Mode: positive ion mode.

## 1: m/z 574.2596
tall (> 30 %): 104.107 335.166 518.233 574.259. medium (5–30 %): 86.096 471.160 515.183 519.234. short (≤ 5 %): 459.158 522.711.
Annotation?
Mass differences fit C3H9N to 515.183. By mass alone: 104.107 C5H14NO+, 86.096 C5H12N+. Possible markers: 104.107 (choline), 86.096 (leucine or isoleucine immonium).

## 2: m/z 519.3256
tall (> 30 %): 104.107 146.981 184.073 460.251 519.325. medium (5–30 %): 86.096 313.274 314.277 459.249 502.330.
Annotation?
Composition C24H50NNaO7P+; not identified further. What was isolated is the M+1 isotope of that ion. Estimated probability 0.97.

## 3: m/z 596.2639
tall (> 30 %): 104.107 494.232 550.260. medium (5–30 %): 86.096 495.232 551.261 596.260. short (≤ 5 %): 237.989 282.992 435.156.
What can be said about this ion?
By mass alone: 104.107 C5H14NO+, 86.096 C5H12N+. Possible markers: 104.107 (choline).

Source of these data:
Sample origin: Homo sapiens
Instrument: 6545 Q-TOF LC/MS
Study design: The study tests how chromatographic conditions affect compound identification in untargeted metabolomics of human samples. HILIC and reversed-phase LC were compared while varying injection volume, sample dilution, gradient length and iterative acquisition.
Dose: 10 uL injection
Data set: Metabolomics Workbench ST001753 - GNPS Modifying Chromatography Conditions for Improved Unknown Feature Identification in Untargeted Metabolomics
